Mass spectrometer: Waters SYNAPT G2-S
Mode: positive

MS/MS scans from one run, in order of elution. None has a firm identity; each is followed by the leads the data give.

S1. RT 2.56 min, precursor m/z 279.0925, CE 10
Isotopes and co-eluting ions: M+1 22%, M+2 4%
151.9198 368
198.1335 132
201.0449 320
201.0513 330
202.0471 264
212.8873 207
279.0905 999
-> Best ion formula, uncertain: C18H16OP+.

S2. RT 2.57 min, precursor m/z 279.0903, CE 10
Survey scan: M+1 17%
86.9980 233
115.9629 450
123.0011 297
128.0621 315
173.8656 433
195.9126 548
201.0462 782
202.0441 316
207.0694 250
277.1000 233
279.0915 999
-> Tentatively Triphenylphosphine oxide, O=P(c1ccccc1)(c1ccccc1)c1ccccc1 (C18H15OP, [M+H]+). Some main peaks are unassigned, so the spectrum may be mixed.

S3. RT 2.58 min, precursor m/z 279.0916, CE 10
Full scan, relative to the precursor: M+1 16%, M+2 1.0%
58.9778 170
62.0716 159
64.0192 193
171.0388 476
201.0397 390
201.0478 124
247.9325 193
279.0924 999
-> The ion is C18H16OP+. A better scan would help confirm this. Some main peaks are unassigned, so the spectrum may be mixed.

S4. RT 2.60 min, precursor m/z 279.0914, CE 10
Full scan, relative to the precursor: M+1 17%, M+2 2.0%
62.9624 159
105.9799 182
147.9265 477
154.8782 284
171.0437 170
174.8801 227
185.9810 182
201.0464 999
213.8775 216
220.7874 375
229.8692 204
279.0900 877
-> Tentatively Triphenylphosphine oxide, O=P(c1ccccc1)(c1ccccc1)c1ccccc1 (C18H15OP, [M+H]+). Some main peaks are unassigned, so the spectrum may be mixed.

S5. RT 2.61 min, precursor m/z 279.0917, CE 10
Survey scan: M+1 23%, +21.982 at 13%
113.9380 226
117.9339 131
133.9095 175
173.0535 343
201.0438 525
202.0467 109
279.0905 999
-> Best ion formula, uncertain: C18H16OP+. A better scan would help confirm this. Some main peaks are unassigned, so the spectrum may be mixed.

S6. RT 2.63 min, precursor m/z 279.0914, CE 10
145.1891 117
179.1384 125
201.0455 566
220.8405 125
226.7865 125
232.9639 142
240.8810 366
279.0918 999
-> Tentatively Triphenylphosphine oxide, O=P(c1ccccc1)(c1ccccc1)c1ccccc1 (C18H15OP, [M+H]+).

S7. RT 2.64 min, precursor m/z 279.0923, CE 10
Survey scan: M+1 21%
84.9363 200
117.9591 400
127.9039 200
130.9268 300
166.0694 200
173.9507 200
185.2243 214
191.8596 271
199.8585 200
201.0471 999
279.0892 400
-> Best ion formula, uncertain: C18H16OP+. Some main peaks are unassigned, so the spectrum may be mixed.

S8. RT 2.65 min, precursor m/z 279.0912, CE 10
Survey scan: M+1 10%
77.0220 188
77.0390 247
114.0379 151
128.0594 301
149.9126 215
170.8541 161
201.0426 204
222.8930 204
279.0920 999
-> The ion is C18H16OP+. A better scan would help confirm this.

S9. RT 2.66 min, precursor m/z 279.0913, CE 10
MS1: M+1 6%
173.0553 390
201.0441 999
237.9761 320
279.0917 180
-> Best ion formula, uncertain: C18H16OP+. A better scan would help confirm this. Some main peaks are unassigned, so the spectrum may be mixed.

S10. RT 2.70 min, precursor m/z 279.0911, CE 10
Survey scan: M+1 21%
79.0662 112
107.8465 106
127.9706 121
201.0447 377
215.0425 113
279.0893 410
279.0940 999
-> [M+H]+ of C18H15OP; a weak lead is Triphenylphosphine oxide, O=P(c1ccccc1)(c1ccccc1)c1ccccc1 or something close to it.

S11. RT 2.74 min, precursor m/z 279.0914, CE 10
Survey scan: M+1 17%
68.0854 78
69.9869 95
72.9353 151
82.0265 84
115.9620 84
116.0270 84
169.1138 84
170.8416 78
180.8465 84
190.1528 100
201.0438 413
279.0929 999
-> The ion is C18H16OP+. A better scan would help confirm this.

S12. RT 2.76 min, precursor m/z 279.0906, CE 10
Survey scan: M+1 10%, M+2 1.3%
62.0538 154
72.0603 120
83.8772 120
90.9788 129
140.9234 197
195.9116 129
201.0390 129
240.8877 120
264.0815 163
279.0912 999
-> Best ion formula, uncertain: C18H16OP+. A better scan would help confirm this. Some main peaks are unassigned, so the spectrum may be mixed.

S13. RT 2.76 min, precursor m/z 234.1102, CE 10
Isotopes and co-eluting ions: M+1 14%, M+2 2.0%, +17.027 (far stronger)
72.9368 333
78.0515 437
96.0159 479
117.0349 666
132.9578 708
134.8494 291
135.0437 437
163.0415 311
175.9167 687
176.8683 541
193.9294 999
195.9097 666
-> Best ion formula, uncertain: C13H16NO3+. Another ion of the same compound would help confirm this. Some main peaks are unassigned, so the spectrum may be mixed.

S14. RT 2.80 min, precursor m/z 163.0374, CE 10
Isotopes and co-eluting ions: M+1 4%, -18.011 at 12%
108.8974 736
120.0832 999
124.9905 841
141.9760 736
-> Best ion formula, uncertain: C9H7O3+. A better scan would help confirm this. Some main peaks are unassigned, so the spectrum may be mixed.

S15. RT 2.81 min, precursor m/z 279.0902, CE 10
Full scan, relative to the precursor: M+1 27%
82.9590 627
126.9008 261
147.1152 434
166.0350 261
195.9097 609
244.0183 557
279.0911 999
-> Best ion formula, uncertain: C18H16OP+. A better scan would help confirm this. Some main peaks are unassigned, so the spectrum may be mixed.

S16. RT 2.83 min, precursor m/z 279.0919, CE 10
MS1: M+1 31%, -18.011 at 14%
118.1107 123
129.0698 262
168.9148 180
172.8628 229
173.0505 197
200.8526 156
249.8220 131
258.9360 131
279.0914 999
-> Best ion formula, uncertain: C18H16OP+. A better scan would help confirm this.
